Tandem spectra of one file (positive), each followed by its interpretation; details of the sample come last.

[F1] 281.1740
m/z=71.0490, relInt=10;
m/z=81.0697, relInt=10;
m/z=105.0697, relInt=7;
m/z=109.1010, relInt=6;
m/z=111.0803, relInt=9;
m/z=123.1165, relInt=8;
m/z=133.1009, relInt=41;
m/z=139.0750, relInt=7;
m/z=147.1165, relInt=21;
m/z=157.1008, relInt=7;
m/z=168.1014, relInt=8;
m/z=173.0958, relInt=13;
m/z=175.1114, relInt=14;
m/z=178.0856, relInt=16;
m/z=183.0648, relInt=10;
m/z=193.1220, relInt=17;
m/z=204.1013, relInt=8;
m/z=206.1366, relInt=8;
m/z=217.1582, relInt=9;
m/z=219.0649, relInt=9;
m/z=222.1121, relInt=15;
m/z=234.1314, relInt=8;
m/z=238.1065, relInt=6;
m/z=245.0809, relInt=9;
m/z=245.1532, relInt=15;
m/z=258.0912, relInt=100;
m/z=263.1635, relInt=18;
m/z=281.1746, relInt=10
Ion C16H25O4+, likely [M+H]+ of C16H24O4; structure open. tR 3.2 min.
Assigned peaks: 71.0490: C4H7O+; 81.0697: C6H9+; 105.0697: C8H9+; 109.1010: C8H13+; 111.0803: C7H11O+; 123.1165: C9H15+; 133.1009: C10H13+; 139.0750: C8H11O2+; 147.1165: C11H15+; 175.1114: C12H15O+; 183.0648: C9H11O4+ (loss of C7H14); 193.1220: C12H17O2+ (loss of C4H8O2); 217.1582: C15H21O+ (loss of CH2O2 + H2O); 245.1532: C16H21O2+ (loss of 2 H2O); 263.1635: C16H23O3+ (loss of H2O); 281.1746: precursor
Structure candidates for C16H24O4 [M+H]+, most likely first: CC1CCCC=CC2CC(O)CC2C(O)C=CC(=O)O1: 0.12; something else: 0.88

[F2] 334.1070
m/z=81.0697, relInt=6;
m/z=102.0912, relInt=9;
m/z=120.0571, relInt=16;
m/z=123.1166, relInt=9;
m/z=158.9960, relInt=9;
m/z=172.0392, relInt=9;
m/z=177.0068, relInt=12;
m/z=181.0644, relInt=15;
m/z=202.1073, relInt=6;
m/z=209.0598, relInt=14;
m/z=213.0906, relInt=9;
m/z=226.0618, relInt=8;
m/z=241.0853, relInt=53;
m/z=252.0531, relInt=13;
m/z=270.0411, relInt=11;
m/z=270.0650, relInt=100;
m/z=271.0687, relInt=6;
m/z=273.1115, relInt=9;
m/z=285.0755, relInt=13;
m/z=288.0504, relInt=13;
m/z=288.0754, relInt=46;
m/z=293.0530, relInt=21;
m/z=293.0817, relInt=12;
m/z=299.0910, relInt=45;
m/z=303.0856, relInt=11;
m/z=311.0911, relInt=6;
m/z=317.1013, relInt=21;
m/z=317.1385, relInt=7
Low-mass fragments fit 123.1166 C9H15+, 102.0912 C5H12NO+, 81.0697 C6H9+. No confident formula. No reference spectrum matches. tR 3.2 min.

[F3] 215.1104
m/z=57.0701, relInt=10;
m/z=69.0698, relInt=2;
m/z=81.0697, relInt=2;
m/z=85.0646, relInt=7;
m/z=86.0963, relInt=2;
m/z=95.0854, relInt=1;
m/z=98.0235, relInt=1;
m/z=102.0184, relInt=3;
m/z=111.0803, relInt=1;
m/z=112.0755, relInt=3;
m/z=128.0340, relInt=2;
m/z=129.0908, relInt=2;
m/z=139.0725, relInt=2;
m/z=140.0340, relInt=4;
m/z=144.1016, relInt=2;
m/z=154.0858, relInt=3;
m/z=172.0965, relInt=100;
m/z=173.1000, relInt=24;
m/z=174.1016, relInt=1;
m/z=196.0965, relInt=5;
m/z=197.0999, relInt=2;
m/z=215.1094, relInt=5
Ion formula C10H16NO4+; adduct and structure open. What was isolated is the M+1 isotope of that ion. tR 3.2 min.

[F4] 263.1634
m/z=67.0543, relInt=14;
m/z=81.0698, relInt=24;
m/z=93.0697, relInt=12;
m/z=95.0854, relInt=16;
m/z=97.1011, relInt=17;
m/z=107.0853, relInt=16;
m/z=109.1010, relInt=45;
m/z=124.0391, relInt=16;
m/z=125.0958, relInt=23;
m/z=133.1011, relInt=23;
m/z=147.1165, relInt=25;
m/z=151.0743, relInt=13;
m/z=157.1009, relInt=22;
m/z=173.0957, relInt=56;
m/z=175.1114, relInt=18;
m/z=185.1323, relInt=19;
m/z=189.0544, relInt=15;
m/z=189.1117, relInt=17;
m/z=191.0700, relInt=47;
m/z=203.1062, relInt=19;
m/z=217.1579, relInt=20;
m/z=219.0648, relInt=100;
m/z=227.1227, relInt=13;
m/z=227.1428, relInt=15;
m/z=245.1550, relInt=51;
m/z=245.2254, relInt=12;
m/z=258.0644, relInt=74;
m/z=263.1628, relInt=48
Ion C16H23O3+, likely [M+H]+ of C16H22O3; structure open. A better scan would help confirm this. tR 3.2 min.
Assigned peaks: 67.0543: C5H7+; 81.0698: C6H9+; 93.0697: C7H9+; 95.0854: C7H11+; 97.1011: C7H13+; 107.0853: C8H11+; 109.1010: C8H13+; 125.0958: C8H13O+; 133.1011: C10H13+; 147.1165: C11H15+; 151.0743: C9H11O2+; 157.1009: C12H13+; 173.0957: C12H13O+ (loss of C4H10O2); 175.1114: C12H15O+ (loss of C4H8O2); 185.1323: C14H17+ (loss of C2H6O3); 191.0700: C11H11O3+ (loss of C5H12); 203.1062: C13H15O2+ (loss of C3H8O); 217.1579: C15H21O+ (loss of CH2O2); 227.1428: C16H19O+ (loss of 2 H2O); 263.1628: precursor

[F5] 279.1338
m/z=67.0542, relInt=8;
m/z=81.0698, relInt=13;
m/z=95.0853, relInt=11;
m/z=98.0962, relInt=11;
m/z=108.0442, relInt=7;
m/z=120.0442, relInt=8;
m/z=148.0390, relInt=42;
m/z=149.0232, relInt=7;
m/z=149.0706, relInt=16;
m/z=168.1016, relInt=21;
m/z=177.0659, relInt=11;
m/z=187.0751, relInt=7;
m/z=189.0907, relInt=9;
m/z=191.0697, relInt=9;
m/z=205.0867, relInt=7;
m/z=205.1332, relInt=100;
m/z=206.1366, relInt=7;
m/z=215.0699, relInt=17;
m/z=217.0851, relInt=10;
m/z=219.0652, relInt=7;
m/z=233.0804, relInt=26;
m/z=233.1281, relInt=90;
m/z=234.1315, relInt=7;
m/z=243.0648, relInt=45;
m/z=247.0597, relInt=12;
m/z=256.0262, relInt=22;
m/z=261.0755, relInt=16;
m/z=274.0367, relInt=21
Tentative composition C14H19N2O4+. tR 3.3 min.
Assigned peaks: 67.0542: C5H7+; 81.0698: C6H9+; 95.0853: C7H11+; 98.0962: C6H12N+; 108.0442: C6H6NO+; 120.0442: C7H6NO+; 148.0390: C8H6NO2+; 149.0232: C8H5O3+; 149.0706: C8H9N2O+; 168.1016: C9H14NO2+; 177.0659: C9H9N2O2+; 187.0751: C12H11O2+ (loss of C2H8N2O2); 189.0907: C12H13O2+ (loss of C2H6N2O2); 191.0697: C11H11O3+ (loss of C3H8N2O); 205.1332: C12H17N2O+ (loss of C2H2O3); 215.0699: C13H11O3+ (loss of CH8N2O); 217.0851: C13H13O3+ (loss of CH6N2O); 219.0652: C12H11O4+ (loss of C2H8N2); 233.0804: C13H13O4+ (loss of CH6N2); 233.1281: C13H17N2O2+ (loss of CH2O2)

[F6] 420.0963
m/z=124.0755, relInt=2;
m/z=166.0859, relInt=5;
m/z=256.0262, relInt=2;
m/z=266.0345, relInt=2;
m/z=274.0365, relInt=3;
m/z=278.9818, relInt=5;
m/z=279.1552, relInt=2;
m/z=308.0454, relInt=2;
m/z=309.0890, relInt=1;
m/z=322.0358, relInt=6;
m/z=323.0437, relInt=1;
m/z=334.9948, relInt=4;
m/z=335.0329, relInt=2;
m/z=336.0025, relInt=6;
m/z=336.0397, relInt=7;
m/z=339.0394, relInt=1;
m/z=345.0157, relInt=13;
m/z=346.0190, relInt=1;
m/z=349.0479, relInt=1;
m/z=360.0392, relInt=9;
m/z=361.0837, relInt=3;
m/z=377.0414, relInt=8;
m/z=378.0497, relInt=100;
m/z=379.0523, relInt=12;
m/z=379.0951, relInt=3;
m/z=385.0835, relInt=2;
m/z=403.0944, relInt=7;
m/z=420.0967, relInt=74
Reads as iron adduct ion (FeC18H24N2O6+). tR 3.3 min.

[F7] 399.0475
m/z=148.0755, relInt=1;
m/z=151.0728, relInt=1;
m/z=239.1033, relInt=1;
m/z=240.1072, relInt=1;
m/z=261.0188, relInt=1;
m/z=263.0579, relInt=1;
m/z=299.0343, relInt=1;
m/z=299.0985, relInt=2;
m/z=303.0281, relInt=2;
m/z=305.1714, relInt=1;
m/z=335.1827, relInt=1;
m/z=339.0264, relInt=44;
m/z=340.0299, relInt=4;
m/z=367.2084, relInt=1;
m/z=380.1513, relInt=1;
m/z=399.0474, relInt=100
Ion C15H18Cl2N2NaO5+, likely [M+Na]+ of C15H18Cl2N2O5; structure open. Another ion of the same compound would help confirm this. tR 3.3 min.
Assigned peaks: 339.0264: C13H14Cl2N2NaO3+ (loss of C2H4O2); 399.0474: precursor

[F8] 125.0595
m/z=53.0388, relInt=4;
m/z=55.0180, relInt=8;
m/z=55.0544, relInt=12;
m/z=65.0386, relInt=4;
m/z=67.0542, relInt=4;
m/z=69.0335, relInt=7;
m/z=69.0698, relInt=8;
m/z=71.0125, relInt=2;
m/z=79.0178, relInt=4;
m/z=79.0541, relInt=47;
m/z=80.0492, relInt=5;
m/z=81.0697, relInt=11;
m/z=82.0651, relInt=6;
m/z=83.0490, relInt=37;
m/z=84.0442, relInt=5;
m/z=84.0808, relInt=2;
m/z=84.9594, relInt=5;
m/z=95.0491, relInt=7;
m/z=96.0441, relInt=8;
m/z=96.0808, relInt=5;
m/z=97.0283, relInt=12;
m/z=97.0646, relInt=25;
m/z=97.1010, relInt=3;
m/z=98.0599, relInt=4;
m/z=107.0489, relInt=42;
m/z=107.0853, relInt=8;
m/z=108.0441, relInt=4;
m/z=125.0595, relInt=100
Ion C7H9O2+, likely [M+H]+ of C7H8O2; structure open. tR 3.3 min.
Assigned peaks: 53.0388: C4H5+ (loss of C3H4O2); 55.0180: C3H3O+ (loss of C4H6O); 55.0544: C4H7+ (loss of C3H2O2); 65.0386: C5H5+ (loss of C2H4O2); 67.0542: C5H7+ (loss of C2H2O2); 69.0335: C4H5O+ (loss of C3H4O); 69.0698: C5H9+ (loss of C2O2); 71.0125: C3H3O2+ (loss of C4H6); 79.0178: C5H3O+ (loss of C2H6O); 79.0541: C6H7+ (loss of CH2O2); 81.0697: C6H9+ (loss of CO2); 83.0490: C5H7O+ (loss of C2H2O); 95.0491: C6H7O+ (loss of CH2O); 97.0283: C5H5O2+ (loss of C2H4); 97.0646: C6H9O+ (loss of CO); 107.0489: C7H7O+ (loss of H2O); 125.0595: precursor

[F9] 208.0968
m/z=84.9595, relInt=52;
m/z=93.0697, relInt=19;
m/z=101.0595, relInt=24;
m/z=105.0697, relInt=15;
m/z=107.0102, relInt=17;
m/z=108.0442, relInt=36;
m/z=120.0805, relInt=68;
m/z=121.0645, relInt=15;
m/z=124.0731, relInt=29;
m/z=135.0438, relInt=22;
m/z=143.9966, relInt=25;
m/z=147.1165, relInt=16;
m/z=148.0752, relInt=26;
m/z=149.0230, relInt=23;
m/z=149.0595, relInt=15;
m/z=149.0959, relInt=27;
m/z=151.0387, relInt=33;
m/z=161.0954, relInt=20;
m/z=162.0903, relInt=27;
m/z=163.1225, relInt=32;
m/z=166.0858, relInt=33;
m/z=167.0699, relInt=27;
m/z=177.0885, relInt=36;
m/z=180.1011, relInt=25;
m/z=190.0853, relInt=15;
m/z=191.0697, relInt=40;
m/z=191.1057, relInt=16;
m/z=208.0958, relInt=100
Tentative composition C11H14NO3+. tR 3.3 min.
Assigned peaks: 93.0697: C7H9+; 101.0595: C5H9O2+; 105.0697: C8H9+; 108.0442: C6H6NO+; 120.0805: C8H10N+ (loss of C3H4O3); 121.0645: C8H9O+ (loss of C3H5NO2); 135.0438: C8H7O2+ (loss of C3H7NO); 148.0752: C9H10NO+ (loss of C2H4O2); 149.0230: C8H5O3+ (loss of C3H9N); 149.0595: C9H9O2+ (loss of C2H5NO); 149.0959: C10H13O+ (loss of CHNO2); 151.0387: C8H7O3+ (loss of C3H7N); 162.0903: C10H12NO+ (loss of CH2O2); 166.0858: C9H12NO2+ (loss of C2H2O); 167.0699: C9H11O3+ (loss of C2H3N); 180.1011: C10H14NO2+ (loss of CO); 190.0853: C11H12NO2+ (loss of H2O); 191.0697: C11H11O3+ (loss of NH3); 208.0958: precursor

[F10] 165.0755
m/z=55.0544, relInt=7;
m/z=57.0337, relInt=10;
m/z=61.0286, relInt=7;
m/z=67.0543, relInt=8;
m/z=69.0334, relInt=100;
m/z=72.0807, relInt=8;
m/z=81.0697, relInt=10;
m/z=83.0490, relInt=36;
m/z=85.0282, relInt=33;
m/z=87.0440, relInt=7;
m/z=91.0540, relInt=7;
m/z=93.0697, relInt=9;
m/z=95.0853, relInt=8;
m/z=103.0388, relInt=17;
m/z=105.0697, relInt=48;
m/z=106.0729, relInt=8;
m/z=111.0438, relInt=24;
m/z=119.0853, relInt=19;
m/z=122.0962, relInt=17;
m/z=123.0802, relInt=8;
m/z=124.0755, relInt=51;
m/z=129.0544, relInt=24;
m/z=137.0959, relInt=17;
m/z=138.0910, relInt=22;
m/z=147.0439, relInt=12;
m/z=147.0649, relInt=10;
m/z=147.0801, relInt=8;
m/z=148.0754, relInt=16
Ion C6H13O5+, likely [M+H]+ of C6H12O5; structure open. tR 3.3 min.
Assigned peaks: 55.0544: C4H7+; 57.0337: C3H5O+; 61.0286: C2H5O2+; 67.0543: C5H7+ (loss of CH6O5); 69.0334: C4H5O+ (loss of C2H8O4); 83.0490: C5H7O+ (loss of CH6O4); 85.0282: C4H5O2+ (loss of C2H8O3); 87.0440: C4H7O2+ (loss of C2H6O3); 103.0388: C4H7O3+ (loss of C2H6O2); 111.0438: C6H7O2+ (loss of 3 H2O); 129.0544: C6H9O3+ (loss of 2 H2O); 147.0649: C6H11O4+ (loss of H2O)
Structure candidates for C6H12O5 [M+H]+, most likely first: 2-deoxyglucose, O=CCC(O)C(O)C(O)CO: 0.15; Rhamnose, CC(O)C(O)C(O)C(O)C=O: 0.04; 2,4,5,6-tetrahydroxyhexanal, O=CC(O)CC(O)C(O)CO: 0.04; 2-[(1R)-1,2-dihydroxyethyl]oxolane-3,4-diol, OCC(O)C1OCC(O)C1O: 0.03; something else: 0.74

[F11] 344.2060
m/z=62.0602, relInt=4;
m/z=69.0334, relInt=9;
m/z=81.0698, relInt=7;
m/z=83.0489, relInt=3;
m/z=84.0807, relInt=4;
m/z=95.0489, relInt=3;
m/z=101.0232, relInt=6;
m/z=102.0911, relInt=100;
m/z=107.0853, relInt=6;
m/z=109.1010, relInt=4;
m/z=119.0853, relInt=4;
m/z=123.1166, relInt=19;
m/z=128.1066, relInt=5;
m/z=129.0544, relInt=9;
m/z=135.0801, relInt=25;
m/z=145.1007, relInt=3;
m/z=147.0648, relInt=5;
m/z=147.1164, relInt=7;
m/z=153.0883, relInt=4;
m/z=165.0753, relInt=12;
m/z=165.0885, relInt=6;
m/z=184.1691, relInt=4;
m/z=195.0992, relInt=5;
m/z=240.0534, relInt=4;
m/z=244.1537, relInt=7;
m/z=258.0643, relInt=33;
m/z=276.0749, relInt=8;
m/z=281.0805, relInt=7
Tentative composition C17H30NO6+. tR 3.3 min.
Assigned peaks: 69.0334: C4H5O+; 81.0698: C6H9+; 101.0232: C4H5O3+; 107.0853: C8H11+; 123.1166: C9H15+; 129.0544: C6H9O3+; 135.0801: C9H11O+; 147.0648: C6H11O4+; 147.1164: C11H15+; 165.0753: C6H13O5+; 244.1537: C12H22NO4+

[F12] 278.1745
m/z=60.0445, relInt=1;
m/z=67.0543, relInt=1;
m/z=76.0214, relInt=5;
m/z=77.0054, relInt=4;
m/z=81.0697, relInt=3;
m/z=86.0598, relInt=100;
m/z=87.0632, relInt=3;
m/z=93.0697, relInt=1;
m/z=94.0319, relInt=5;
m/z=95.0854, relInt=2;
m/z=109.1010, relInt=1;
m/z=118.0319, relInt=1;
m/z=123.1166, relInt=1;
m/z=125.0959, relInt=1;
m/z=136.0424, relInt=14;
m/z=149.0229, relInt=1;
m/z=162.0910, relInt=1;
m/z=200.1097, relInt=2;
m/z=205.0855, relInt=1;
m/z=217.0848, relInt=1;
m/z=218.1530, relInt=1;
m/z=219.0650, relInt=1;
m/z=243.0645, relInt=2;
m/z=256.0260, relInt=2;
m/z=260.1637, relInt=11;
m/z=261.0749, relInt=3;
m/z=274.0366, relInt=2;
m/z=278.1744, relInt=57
Ion C16H24NO3+, likely [M+H]+ of C16H23NO3; structure open. tR 3.4 min.
Assigned peaks: 86.0598: C4H8NO+; 260.1637: C16H22NO2+ (loss of H2O); 278.1744: precursor

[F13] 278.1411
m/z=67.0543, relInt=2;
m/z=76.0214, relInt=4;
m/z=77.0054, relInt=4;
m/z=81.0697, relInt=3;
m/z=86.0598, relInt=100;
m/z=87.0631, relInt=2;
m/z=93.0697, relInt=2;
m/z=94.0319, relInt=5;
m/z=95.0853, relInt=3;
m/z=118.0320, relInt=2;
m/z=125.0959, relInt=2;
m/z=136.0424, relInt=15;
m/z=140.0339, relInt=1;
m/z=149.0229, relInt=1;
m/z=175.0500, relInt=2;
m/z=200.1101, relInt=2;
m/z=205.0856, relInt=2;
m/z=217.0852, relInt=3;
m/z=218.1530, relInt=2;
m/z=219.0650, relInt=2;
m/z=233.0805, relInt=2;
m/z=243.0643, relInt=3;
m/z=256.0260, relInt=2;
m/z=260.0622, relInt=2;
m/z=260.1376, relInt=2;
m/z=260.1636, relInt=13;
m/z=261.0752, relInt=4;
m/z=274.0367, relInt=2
Ranked ion formulas (unconfirmed): C12H24NO4S+ (score 0.64, explains 58%). Top candidate: [M+H]+ of C12H23NO4S. If C12H24NO4S+: fragment formulas: 136.0424 C4H10NO2S+, 94.0319 C2H8NOS+, 86.0598 C4H8NO+, 76.0214 C2H6NS+. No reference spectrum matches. tR 3.4 min.

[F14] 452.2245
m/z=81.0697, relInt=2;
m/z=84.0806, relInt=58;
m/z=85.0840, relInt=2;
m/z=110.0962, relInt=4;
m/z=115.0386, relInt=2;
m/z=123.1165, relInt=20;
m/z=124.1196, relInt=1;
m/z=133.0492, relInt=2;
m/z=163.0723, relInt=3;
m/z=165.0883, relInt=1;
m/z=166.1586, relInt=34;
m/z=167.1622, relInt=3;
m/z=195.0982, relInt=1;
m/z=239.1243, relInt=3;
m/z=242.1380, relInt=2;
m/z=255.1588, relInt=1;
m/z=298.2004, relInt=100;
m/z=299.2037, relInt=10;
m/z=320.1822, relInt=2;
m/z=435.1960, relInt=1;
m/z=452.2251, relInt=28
Tentatively COC(=O)CCC(=O)OCCN1C(C)(C)CC(OC(=O)CCC(=O)OC)CC1(C)C (C21H35NO8, [M+Na]+). tR 3.4 min.
Assigned peaks: 84.0806: C5H10N+; 123.1165: C9H15+; 166.1586: C11H20N+; 298.2004: C16H28NO4+; 452.2251: precursor
Structure candidates for C21H35NO8 [M+Na]+, most likely first: COC(=O)CCC(=O)OCCN1C(C)(C)CC(OC(=O)CCC(=O)OC)CC1(C)C: 0.52; something else: 0.48

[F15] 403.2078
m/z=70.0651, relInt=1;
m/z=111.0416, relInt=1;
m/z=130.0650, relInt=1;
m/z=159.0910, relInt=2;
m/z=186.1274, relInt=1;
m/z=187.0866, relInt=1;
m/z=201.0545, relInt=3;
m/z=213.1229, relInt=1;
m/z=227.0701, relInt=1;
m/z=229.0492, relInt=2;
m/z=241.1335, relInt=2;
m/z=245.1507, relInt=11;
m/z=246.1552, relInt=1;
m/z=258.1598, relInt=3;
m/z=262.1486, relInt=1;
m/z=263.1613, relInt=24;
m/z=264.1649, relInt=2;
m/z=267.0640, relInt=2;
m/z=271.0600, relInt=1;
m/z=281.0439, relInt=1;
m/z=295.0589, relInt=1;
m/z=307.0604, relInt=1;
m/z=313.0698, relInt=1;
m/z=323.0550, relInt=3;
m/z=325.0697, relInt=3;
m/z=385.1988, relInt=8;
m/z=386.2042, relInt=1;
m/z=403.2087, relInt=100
Ion C21H32NaO6+, likely [M+Na]+ of C21H32O6; structure open. A better scan would help confirm this. tR 3.4 min.
Assigned peaks: 111.0416: C4H8NaO2+; 201.0545: C12H9O3+; 245.1507: C14H22NaO2+; 263.1613: C14H24NaO3+; 385.1988: C21H30NaO5+ (loss of H2O); 403.2087: precursor

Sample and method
Species: Alternaria
Acquired on: Q Exactive
Time: 3 weeks
Extract: ethyl acetate
Material: fungal culture extract
Method: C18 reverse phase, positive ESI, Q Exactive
Project: Chemical and Genetic Fungal Diversity
Tags: LCMS, ALTERNARIA
